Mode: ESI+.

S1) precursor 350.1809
67.0550|6.8 [C5H7+],
69.0342|14.2 [C4H5O+],
85.0290|22.4 [C4H5O2+],
97.0288|11.1 [C5H5O2+],
98.9757|8.0,
108.0810|10.7 [C7H10N+],
116.9864|7.2,
152.1069|31.4 [C9H14NO+ (loss of C6H14O7)],
170.1175|13.3 [C9H16NO2+ (loss of C6H12O6)],
188.0921|14.4 [C8H14NO4+ (loss of C7H14O4)],
188.1281|100.0 [C9H18NO3+ (loss of C6H10O5)],
237.0276|11.1,
309.0850|13.4,
350.1810|36.2 [C15H28NO8+ precursor]
Annotation?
Ion C15H28NO8+, likely [M+H]+ of C15H27NO8; structure open. Energy setting: 27.5.

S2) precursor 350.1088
55.0551|13.6 [C4H7+],
70.0659|14.0 [C4H8N+],
82.0658|18.4 [C5H8N+],
83.0499|10.8 [C5H7O+],
93.0704|13.7 [C7H9+],
100.0761|36.2 [C5H10NO+],
101.0424|100.0 [C5H9S+],
127.0576|11.4 [C7H11S+],
128.0707|84.0 [C6H10NO2+],
129.0545|12.9 [C6H9O3+],
146.0811|28.3 [C6H12NO3+],
177.0403|70.3 [C7H13OS2+ (loss of C7H11NO4)],
187.0245|16.6 [C8H11OS2+ (loss of C6H13NO4)],
205.0352|22.6 [C8H13O2S2+ (loss of C6H11NO3)]
What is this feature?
Ion C14H24NO5S2+, likely [M+H]+ of C14H23NO5S2; structure open. Energy setting: 27.5.

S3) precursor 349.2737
55.0551|6.1 [C4H7+],
67.0550|8.7 [C5H7+],
69.0708|12.1 [C5H9+],
81.0706|13.8 [C6H9+],
93.0704|6.3 [C7H9+],
95.0860|8.5 [C7H11+],
107.0858|6.5 [C8H11+],
109.0650|10.6 [C7H9O+],
121.1016|5.7 [C9H13+],
123.0807|56.9 [C8H11O+],
135.0804|5.5 [C9H11O+],
179.1431|40.5 [C12H19O+ (loss of C10H18O2)],
293.2110|14.4 [C18H29O3+ (loss of C4H8)],
349.2737|100.0 [C22H37O3+ precursor]
Best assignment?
Tentatively 12,15-Epoxy-13,14-dimethyleicosa-10,12,14-trienoic acid, CCCCCc1oc(C=CCCCCCCCCC(=O)O)c(C)c1C or a related isomer (C22H36O3, [M+H]+). Energy setting: 27.5.
Structure candidates for C22H36O3 [M+H]+, most likely first: 12,15-Epoxy-13,14-dimethyleicosa-10,12,14-trienoic acid, CCCCCc1oc(C=CCCCCCCCCC(=O)O)c(C)c1C, p=53% | not listed, p=47%

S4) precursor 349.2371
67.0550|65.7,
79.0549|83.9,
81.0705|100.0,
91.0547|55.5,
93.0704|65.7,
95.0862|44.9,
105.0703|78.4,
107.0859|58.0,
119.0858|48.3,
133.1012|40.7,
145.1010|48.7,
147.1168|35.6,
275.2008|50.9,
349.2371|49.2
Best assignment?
Small ions: 147.1168 C11H15+, 145.1010 C11H13+, 133.1012 C10H13+, 119.0858 C9H11+, 107.0859 C8H11+, 105.0703 C8H9+, 95.0862 C7H11+, 93.0704 C7H9+, 91.0547 C7H7+. Possible markers: 91.0547 (benzyl or tropylium). Energy setting: 27.5.

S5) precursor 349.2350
55.0550|5.0 [C4H7+],
67.0549|7.8 [C5H7+],
69.0705|8.9 [C5H9+],
79.0548|6.2 [C6H7+],
81.0704|12.4 [C6H9+],
91.0547|6.1 [C7H7+],
93.0705|6.9 [C7H9+],
95.0861|8.7 [C7H11+],
107.0859|5.0 [C8H11+],
109.0651|20.1 [C7H9O+],
123.0806|41.2 [C8H11O+],
179.1430|95.8 [C12H19O+ (loss of C7H15NaO3)],
293.2103|5.9,
349.2341|100.0 [C19H34NaO4+ precursor]
What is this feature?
Tentative composition C19H34NaO4+. Energy setting: 27.5.

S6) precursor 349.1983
67.0551|9.5 [C5H7+],
79.0549|16.0 [C6H7+],
81.0705|23.8 [C6H9+],
91.0548|14.0 [C7H7+],
93.0703|13.8 [C7H9+],
95.0861|9.4 [C7H11+],
105.0704|16.7 [C8H9+],
107.0860|12.3 [C8H11+],
119.0858|10.6 [C9H11+],
131.0856|8.4 [C10H11+],
133.1013|9.4 [C10H13+],
145.1010|10.6 [C11H13+],
275.2003|10.7 [C18H27O2+ (loss of H3NaO3)],
349.1987|100.0 [C18H30NaO5+ precursor]
Annotation?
Ion C18H30NaO5+, likely [M+Na]+ of C18H30O5; structure open. Energy setting: 27.5.

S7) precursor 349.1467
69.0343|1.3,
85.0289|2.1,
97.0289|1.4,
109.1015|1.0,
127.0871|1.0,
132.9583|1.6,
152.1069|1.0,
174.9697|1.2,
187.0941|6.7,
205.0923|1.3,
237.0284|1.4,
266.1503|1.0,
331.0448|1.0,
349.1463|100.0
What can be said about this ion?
Precursor loses C6H10O5 to 187.0941. Small ions: 152.1069 C9H14NO+, 127.0871 C6H11N2O+, 109.1015 C8H13+, 97.0289 C5H5O2+, 85.0289 C4H5O2+. Energy setting: 27.5.

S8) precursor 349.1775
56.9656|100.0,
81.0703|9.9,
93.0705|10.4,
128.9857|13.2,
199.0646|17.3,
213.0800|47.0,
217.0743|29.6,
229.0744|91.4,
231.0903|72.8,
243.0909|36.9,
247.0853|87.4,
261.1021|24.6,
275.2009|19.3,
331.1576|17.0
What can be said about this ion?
Small ions: 81.0703 C6H9+. Energy setting: 27.5.

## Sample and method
Organism listed for the study: Morus alba
Acquired on: Q Exactive
Study: Reference metabolome of Morus alba, several tissues, redundant spectra removed
